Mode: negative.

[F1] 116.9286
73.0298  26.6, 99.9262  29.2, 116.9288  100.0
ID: Reads as inorganic or metal-containing ion. A better scan would help confirm this. Eluted at 862 s. CE 77.

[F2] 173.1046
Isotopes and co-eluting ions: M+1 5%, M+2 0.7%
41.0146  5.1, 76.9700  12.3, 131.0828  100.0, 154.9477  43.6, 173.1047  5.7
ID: Likely Arginine, NC(N)=NCCCC(N)C(=O)O (C6H14N4O2, [M-H]-). Likely class: Carboxylic acids and derivatives. Eluted at 861 s. CE 77.
Chance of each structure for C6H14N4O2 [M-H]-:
  0.79 Arginine, NC(N)=NCCCC(N)C(=O)O
  0.21 not listed
Assigned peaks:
  173.1047 C6H13N4O2- precursor
  131.0828 C5H11N2O2- loss of CH2N2

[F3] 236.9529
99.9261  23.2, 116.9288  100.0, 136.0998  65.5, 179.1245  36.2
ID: Reads as inorganic or metal-containing ion. A better scan would help confirm this. Eluted at 860 s. CE 77.

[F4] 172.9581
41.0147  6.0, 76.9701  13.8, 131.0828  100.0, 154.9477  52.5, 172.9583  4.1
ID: Neutral losses: H2O to 154.9477. The spectrum may be mixed. Eluted at 861 s. CE 77.

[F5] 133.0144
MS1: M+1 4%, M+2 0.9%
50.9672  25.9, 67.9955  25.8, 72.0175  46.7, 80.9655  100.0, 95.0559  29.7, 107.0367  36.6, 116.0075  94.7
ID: Ion C4H5O5-, likely [M-H]- of C4H6O5; structure open. Some main peaks are unassigned, so the spectrum may be mixed. Eluted at 862 s. CE 77.

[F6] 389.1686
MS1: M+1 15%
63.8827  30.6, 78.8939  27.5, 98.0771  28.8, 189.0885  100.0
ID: Likely alanyl-gamma-glutamyl-meso-diaminopimelic acid, CC(N)C(=O)NC(CCC(=O)NC(CCCC(N)C(=O)O)C(=O)O)C(=O)O or a close isomer (C15H26N4O8, [M-H]-). A better scan would help confirm this. Eluted at 860 s. CE 77.
Chance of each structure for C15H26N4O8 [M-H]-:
  0.70 alanyl-gamma-glutamyl-meso-diaminopimelic acid, CC(N)C(=O)NC(CCC(=O)NC(CCCC(N)C(=O)O)C(=O)O)C(=O)O
  0.05 CC(N)C(=O)NC(CCC(=O)O)C(=O)NC(CCCC(N)C(=O)O)C(=O)O
  0.25 not listed
Assigned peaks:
  189.0885 C7H13N2O4-

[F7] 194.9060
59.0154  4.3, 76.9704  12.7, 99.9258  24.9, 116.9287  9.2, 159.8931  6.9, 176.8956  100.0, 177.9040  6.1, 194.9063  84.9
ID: Reads as inorganic or metal-containing ion. Eluted at 862 s. CE 77.

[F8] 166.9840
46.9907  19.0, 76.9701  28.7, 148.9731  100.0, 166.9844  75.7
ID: Tentative composition C4H7O3S2-. A better scan would help confirm this. Eluted at 860 s. CE 77.
Assigned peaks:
  166.9844 C4H7O3S2- precursor
  148.9731 C4H5O2S2- loss of H2O
  76.9701 CHO2S- loss of C3H6OS

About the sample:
Species: Escherichia coli
Instrument: Thermo Orbitrap Exploris 240
Sample metadata: time: 4 h; dose: 4x MIC; material: bacterial cell pellet; strain: clinical isolate
Study: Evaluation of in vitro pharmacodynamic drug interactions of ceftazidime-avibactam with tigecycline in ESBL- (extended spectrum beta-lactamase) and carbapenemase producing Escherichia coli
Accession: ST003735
